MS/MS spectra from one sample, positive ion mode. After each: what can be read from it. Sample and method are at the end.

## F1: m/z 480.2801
480.280;1.000 C21H39N5NaO6+ precursor | 381.211;0.492 C16H30N4NaO5+ loss of C5H9NO | 282.143;0.397 C11H21N3NaO4+ | 70.066;0.325 C4H8N+ | 86.097;0.307 C5H12N+ | 72.082;0.252 C4H10N+ | 84.081;0.224 C5H10N+ | 129.103;0.113 C6H13N2O+ | 179.043;0.113 C6H8N2NaO3+ | 335.206;0.112 C15H28N4NaO3+ | 110.071;0.105 C5H8N3+ | 120.081;0.100 C8H10N+ | 84.045;0.093 C4H6NO+ | 136.076;0.083 C8H10NO+ | 102.056;0.070 C4H8NO2+ | 264.132;0.065 C11H19N3NaO3+ | 116.071;0.064 C5H10NO2+ | 56.050;0.052 C3H6N+ | 128.071;0.050 C6H10NO2+ | 137.010;0.046 C4HN4O2+ | 353.951;0.046 | 119.051;0.044 | 144.964;0.043 | 88.040;0.043 C3H6NO2+ | 165.101;0.039 | 76.950;0.036 | 63.082;0.033
Assignment: Tentative composition C21H39N5NaO6+. Estimated probability 0.52. Observed at 2.5 min.

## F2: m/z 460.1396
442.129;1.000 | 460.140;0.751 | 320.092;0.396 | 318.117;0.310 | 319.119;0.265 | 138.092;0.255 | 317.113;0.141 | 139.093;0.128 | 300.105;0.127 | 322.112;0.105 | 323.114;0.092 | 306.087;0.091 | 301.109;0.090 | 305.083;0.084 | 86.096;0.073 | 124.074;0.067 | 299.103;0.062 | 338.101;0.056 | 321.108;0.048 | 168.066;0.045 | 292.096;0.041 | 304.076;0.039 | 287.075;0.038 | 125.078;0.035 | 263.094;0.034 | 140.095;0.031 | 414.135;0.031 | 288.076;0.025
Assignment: Mass differences fit H2O to 442.129. By mass alone: 138.092 C8H12NO+. Tentative formulas, best first: C18H26N3O9S+ 0.10. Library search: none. Observed at 2.6 min.

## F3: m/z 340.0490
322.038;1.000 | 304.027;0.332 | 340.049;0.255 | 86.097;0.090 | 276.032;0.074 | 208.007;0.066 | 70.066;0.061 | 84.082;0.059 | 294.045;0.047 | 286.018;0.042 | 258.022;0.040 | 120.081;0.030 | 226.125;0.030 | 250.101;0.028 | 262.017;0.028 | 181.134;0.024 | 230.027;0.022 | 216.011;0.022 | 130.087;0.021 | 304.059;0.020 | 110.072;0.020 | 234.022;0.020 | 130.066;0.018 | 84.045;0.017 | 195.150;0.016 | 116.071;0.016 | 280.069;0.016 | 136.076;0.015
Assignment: Mass differences fit H2O to 322.038. Tentative formulas, best first: C14H14NO7S+ 0.80. If right, neutral C14H13NO7S, [M+H]+. Under C14H14NO7S+: main product ions: 322.038 C14H12NO6S+, 304.027 C14H10NO5S+, 294.045 C13H12NO5S+, 286.018 C14H8NO4S+, 276.032 C13H10NO4S+, 258.022 C13H8NO3S+, 208.007 C9H6NO3S+, 70.066 C4H8N+. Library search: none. Observed at 2.6 min.

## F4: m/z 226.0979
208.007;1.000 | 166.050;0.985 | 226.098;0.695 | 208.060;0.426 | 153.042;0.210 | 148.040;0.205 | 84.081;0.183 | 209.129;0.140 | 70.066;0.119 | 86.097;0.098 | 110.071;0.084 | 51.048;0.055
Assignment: By mass alone: 86.097 C5H12N+, 84.081 C5H10N+, 70.066 C4H8N+. No confident formula. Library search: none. Observed at 2.3 min.

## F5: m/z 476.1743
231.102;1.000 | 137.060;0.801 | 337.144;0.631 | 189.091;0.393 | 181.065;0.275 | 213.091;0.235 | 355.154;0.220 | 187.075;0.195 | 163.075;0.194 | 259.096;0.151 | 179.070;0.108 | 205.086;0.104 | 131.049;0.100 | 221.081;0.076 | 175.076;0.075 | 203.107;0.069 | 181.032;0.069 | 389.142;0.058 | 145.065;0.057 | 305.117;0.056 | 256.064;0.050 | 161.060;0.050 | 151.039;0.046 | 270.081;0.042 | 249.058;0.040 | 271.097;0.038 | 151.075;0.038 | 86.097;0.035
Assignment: Tentative formulas, best first: C24H30NO7S+ 0.72. Under C24H30NO7S+: peaks explained: 389.142 C21H25O5S+, 355.154 C21H23O5+, 337.144 C21H21O4+, 305.117 C20H17O3+, 270.081 C12H16NO4S+, 259.096 C15H15O4+, 256.064 C11H14NO4S+, 231.102 C14H15O3+, 221.081 C12H13O4+, 213.091 C14H13O2+, 205.086 C12H13O3+, 203.107 C13H15O2+, 189.091 C12H13O2+, 187.075 C12H11O2+, 181.065 C13H9O+, 181.032 C9H9O2S+, 179.070 C10H11O3+, 175.076 C11H11O2+, 163.075 C10H11O2+, 161.060 C10H9O2+, 151.039 C8H7O3+, 145.065 C10H9O+, 137.060 C8H9O2+, 131.049 C9H7O+. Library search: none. Observed at 2.5 min.

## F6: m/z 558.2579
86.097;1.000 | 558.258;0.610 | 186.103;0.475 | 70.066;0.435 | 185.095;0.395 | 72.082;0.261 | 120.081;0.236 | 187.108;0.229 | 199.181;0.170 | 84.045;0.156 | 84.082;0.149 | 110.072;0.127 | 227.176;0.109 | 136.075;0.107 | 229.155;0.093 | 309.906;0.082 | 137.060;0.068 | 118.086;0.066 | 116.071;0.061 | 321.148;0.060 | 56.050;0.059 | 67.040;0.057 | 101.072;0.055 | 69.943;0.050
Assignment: By mass alone: 137.060 C8H9O2+, 120.081 C8H10N+, 118.086 C5H12NO2+, 116.071 C5H10NO2+, 110.072 C5H8N3+, 86.097 C5H12N+, 84.082 C5H10N+, 84.045 C4H6NO+, 72.082 C4H10N+. No confident formula. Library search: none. Observed at 2.7 min.

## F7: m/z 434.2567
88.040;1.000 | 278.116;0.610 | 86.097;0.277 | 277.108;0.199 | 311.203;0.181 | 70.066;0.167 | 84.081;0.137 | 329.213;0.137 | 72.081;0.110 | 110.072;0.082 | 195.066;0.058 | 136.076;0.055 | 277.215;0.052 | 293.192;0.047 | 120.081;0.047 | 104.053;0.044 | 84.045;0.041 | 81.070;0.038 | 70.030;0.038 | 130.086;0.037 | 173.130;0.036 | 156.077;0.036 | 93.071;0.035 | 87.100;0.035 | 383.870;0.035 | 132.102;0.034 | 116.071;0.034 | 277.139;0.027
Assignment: By mass alone: 136.076 C8H10NO+, 110.072 C5H8N3+, 88.040 C3H6NO2+, 86.097 C5H12N+, 84.081 C5H10N+, 72.081 C4H10N+. No confident formula. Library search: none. Observed at 2.6 min.

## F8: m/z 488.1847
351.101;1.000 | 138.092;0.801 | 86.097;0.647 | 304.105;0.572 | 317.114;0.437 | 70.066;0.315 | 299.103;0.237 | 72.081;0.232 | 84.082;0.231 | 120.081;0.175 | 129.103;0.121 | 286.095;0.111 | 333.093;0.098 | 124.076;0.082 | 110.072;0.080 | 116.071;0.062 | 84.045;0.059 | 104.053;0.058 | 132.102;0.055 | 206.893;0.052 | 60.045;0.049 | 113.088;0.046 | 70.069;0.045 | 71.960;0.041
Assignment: By mass alone: 138.092 C8H12NO+, 132.102 C6H14NO2+, 129.103 C6H13N2O+, 124.076 C7H10NO+, 120.081 C8H10N+, 116.071 C5H10NO2+, 110.072 C5H8N3+, 86.097 C5H12N+, 84.082 C5H10N+, 84.045 C4H6NO+, 72.081 C4H10N+, 70.066 C4H8N+. Tentative formulas, best first: C24H30N3O6S+ 0.44. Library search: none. Observed at 2.7 min.

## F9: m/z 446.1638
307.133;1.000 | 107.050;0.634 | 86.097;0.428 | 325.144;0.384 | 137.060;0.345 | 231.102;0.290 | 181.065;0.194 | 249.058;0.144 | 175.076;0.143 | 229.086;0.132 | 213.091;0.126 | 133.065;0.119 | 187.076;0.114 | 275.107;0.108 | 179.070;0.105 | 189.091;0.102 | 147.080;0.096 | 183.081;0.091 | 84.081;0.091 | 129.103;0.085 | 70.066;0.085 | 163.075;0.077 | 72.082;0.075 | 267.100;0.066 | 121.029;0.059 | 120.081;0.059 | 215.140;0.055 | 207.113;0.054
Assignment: Tentative formulas, best first: C23H28NO6S+ 0.72. Under C23H28NO6S+: fragments: 325.144 C20H21O4+, 307.133 C20H19O3+, 275.107 C19H15O2+, 249.058 C13H13O3S+, 231.102 C14H15O3+, 229.086 C14H13O3+, 213.091 C14H13O2+, 189.091 C12H13O2+, 187.076 C12H11O2+, 183.081 C13H11O+, 181.065 C13H9O+, 179.070 C10H11O3+, 175.076 C11H11O2+, 163.075 C10H11O2+, 147.080 C10H11O+, 137.060 C8H9O2+, 133.065 C9H9O+, 121.029 C7H5O2+, 120.081 C8H10N+, 107.050 C7H7O+, 86.097 C5H12N+, 84.081 C5H10N+, 72.082 C4H10N+, 70.066 C4H8N+. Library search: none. Observed at 2.5 min.

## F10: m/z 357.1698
137.060;1.000 C8H9O2+ (piece *Cc1ccc(O)c(OC)c1) | 177.091;0.916 C11H13O2+ | 145.065;0.345 C10H9O+ | 163.075;0.270 C10H11O2+ | 131.049;0.172 C9H7O+ | 162.068;0.052 | 117.070;0.049 C9H9+ | 215.107;0.034 | 189.091;0.028 | 207.102;0.022 | 103.055;0.017 | 339.160;0.017 | 151.075;0.014 | 183.080;0.014 | 221.118;0.013 | 175.076;0.010
Assignment: [M+H-H2O]+ of C21H26O6, probably Hexahydrocurcumin, COc1cc(CCC(=O)CC(O)CCc2ccc(O)c(OC)c2)ccc1O. Class: Diarylheptanoids. Estimated probability 0.72. Observed at 2.7 min.
Ranked candidates: Hexahydrocurcumin, COc1cc(CCC(=O)CC(O)CCc2ccc(O)c(OC)c2)ccc1O as [M+H-H2O]+, p=72% | Gingerenone A, COc1cc(CCC=CC(=O)CCc2ccc(O)c(OC)c2)ccc1O as [M+H]+, p=4% | not listed, p=24%

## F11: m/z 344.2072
86.097;1.000 C5H12N+ | 185.165;0.756 | 72.081;0.475 C4H10N+ | 344.208;0.405 C17H30NO6+ precursor | 85.029;0.273 C4H5O2+ | 213.160;0.250 | 137.096;0.127 C9H13O+ | 95.086;0.123 C7H11+ | 165.091;0.113 C10H13O2+ | 119.086;0.103 C9H11+ | 239.128;0.102 C13H19O4+ | 60.082;0.080 C3H10N+ | 199.180;0.074 | 231.170;0.072 | 70.066;0.063 C4H8N+ | 147.081;0.057 C10H11O+ | 285.133;0.047 C14H21O6+ loss of C3H9N | 132.102;0.045 C6H14NO2+ | 227.176;0.029 | 245.187;0.026 | 109.102;0.024 | 267.123;0.024 | 84.081;0.023 | 183.102;0.021 | 144.102;0.020 | 155.107;0.015 | 67.055;0.015 | 55.055;0.015
Assignment: A weak lead: CAR 10:2;O2, C17H29NO6, [M+H]+. Estimated probability 0.64. Observed at 2.7 min.

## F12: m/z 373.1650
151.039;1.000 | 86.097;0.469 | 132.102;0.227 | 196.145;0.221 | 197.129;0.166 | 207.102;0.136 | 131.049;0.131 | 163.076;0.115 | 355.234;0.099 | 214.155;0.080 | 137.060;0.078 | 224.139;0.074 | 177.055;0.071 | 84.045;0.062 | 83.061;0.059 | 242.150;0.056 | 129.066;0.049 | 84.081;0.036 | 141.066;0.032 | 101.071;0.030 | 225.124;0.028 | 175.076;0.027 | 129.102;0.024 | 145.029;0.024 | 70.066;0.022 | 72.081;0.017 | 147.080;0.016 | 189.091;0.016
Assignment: By mass alone: 132.102 C6H14NO2+, 86.097 C5H12N+, 84.045 C4H6NO+, 83.061 C4H7N2+. Tentative formulas, best first: C14H25N6O4S+ 0.16. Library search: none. Observed at 2.5 min.

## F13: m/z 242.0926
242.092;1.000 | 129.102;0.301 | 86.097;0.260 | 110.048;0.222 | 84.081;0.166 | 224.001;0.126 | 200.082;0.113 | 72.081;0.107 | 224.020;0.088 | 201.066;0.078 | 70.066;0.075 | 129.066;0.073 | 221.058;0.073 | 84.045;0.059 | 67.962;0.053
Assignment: Mass differences fit C2H2O to 200.082. By mass alone: 86.097 C5H12N+, 84.081 C5H10N+, 84.045 C4H6NO+, 72.081 C4H10N+. No confident formula. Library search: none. Observed at 2.4 min.

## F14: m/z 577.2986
70.066;1.000 C4H8N+ | 343.198;0.840 C15H27N4O5+ | 212.104;0.552 C9H14N3O3+ | 136.076;0.255 C8H10NO+ | 86.097;0.203 C5H12N+ | 246.145;0.200 C10H20N3O4+ | 229.119;0.137 C10H17N2O4+ | 184.108;0.120 C8H14N3O2+ | 213.087;0.109 C9H13N2O4+ | 167.081;0.103 C8H11N2O2+ | 207.113;0.097 C11H15N2O2+ | 280.167;0.089 | 84.081;0.087 C5H10N+ | 326.171;0.084 | 120.081;0.080 C8H10N+ | 72.081;0.067 C4H10N+ | 129.103;0.059 C6H13N2O+ | 235.106;0.056 | 200.140;0.054 C9H18N3O2+ | 137.060;0.053 C8H9O2+ | 549.253;0.045 | 115.087;0.043 C5H11N2O+ | 159.092;0.041 C10H11N2+ | 480.454;0.041 | 457.461;0.039 | 107.892;0.033
Assignment: Tentative composition C27H41N6O8+. Estimated probability 0.66. Observed at 2.5 min.

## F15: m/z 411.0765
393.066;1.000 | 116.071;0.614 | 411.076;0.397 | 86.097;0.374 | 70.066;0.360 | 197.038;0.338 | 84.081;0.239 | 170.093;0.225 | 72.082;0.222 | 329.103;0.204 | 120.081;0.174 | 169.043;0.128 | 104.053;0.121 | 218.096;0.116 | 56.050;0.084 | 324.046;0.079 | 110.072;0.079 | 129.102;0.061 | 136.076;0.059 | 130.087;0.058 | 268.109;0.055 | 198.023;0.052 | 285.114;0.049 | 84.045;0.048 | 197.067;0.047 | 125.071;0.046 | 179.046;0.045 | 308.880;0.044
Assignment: Composition C19H15N4O5S+; not identified further. This scan alone may not settle the call. Observed at 2.5 min.

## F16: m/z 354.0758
198.022;1.000 C8H8NO3S+ | 134.060;0.722 C8H8NO+ | 108.045;0.376 C6H6NO+ | 150.055;0.124 C8H8NO2+ | 241.116;0.124 | 65.039;0.115 C5H5+ | 93.034;0.114 C6H5O+ | 162.066;0.112 C8H8N3O+ | 120.081;0.111 C8H10N+ | 156.011;0.075 C6H6NO2S+ | 84.081;0.059 C5H10N+ | 86.097;0.047 | 70.066;0.043 C4H8N+ | 177.102;0.042 C10H13N2O+ | 128.032;0.036 | 152.071;0.035 | 154.084;0.025 | 130.065;0.023 | 136.076;0.020 | 324.190;0.019 | 354.076;0.018 C14H16N3O6S+ precursor | 129.103;0.017 | 195.112;0.016 | 207.079;0.016 | 281.130;0.015 | 92.050;0.015 | 84.045;0.015 | 139.050;0.014
Assignment: Ion C14H16N3O6S+, likely [M+H]+ of C14H15N3O6S; structure open. Class: Benzene and substituted derivatives. Estimated probability 0.89. Observed at 2.4 min.
Ranked candidates for C14H15N3O6S [M+H]+: CC(=O)Nc1ccc(S(=O)(=O)Nc2cc(COC(C)=O)on2)cc1 (in silico), p=20% | not listed, p=80%

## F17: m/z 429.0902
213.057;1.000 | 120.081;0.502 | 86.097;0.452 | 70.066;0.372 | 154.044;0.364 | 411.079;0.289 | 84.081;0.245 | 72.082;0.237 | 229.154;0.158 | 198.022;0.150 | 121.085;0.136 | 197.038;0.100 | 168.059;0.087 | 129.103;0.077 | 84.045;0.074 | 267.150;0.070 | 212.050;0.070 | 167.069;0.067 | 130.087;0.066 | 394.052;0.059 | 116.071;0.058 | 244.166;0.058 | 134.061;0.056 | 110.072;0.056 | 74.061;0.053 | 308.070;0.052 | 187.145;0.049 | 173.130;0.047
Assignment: By mass alone: 130.087 C6H12NO2+, 129.103 C6H13N2O+, 120.081 C8H10N+, 116.071 C5H10NO2+, 110.072 C5H8N3+, 86.097 C5H12N+, 84.081 C5H10N+, 84.045 C4H6NO+, 72.082 C4H10N+, 70.066 C4H8N+. No confident formula. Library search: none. Observed at 2.4 min.

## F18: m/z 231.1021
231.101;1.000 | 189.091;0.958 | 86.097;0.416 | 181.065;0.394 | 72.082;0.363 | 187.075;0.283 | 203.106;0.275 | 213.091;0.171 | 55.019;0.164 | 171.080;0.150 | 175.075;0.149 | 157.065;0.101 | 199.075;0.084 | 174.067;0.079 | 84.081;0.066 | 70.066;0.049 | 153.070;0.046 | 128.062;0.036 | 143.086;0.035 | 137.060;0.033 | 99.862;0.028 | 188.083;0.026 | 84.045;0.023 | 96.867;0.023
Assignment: Mass differences fit H2O to 213.091, C2H2O to 189.091, C2H4O2 to 171.080. By mass alone: 86.097 C5H12N+, 84.081 C5H10N+, 72.082 C4H10N+, 70.066 C4H8N+. No confident formula. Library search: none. Observed at 2.5 min.

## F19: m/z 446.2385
86.097;1.000 C5H12N+ | 147.077;0.547 C5H11N2O3+ | 272.176;0.387 C16H22N3O+ | 129.102;0.346 C6H13N2O+ | 84.081;0.308 C5H10N+ | 130.050;0.262 C5H8NO3+ | 159.092;0.245 C10H11N2+ | 255.149;0.230 C16H19N2O+ | 170.060;0.221 C11H8NO+ | 215.139;0.207 C10H19N2O3+ | 70.066;0.189 C4H8N+ | 200.142;0.177 | 130.065;0.155 C9H8N+ | 216.143;0.139 | 187.087;0.138 C11H11N2O+ | 84.045;0.133 C4H6NO+ | 72.082;0.124 C4H10N+ | 260.161;0.123 C11H22N3O4+ | 143.118;0.121 C7H15N2O+ | 243.134;0.116 C11H19N2O4+ | 300.170;0.103 C14H24N2O5+• | 87.100;0.098 | 173.129;0.082 C8H17N2O2+ | 258.146;0.081 | 203.140;0.080 C9H19N2O3+ | 227.154;0.078 C15H19N2+ | 201.123;0.072 C9H17N2O3+ | 120.081;0.067 C8H10N+
Assignment: Tentatively CC(C)CC(NC(=O)C(N)Cc1c[nH]c2ccccc12)C(=O)NC(CCC(N)=O)C(=O)O or a related isomer (C22H31N5O5, [M+H]+). Estimated probability 0.52. Observed at 2.4 min.
Ranked candidates for C22H31N5O5 [M+H]+: CCC(C)C(NC(=O)C(N)Cc1c[nH]c2ccccc12)C(=O)NC(CCC(N)=O)C(=O)O, p=6% | CC(C)CC(NC(=O)C(N)Cc1c[nH]c2ccccc12)C(=O)NC(CCC(N)=O)C(=O)O, p=4% | not listed, p=90%

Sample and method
Organism or sample type: Homo sapiens
Mass spectrometer: Q Exactive
Time: visit T2
Method: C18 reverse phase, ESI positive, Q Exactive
Treatment: anti-inflammatory diet
Material: feces
Clinical group: rheumatoid arthritis
Extract: methanol-water (1:1)
Data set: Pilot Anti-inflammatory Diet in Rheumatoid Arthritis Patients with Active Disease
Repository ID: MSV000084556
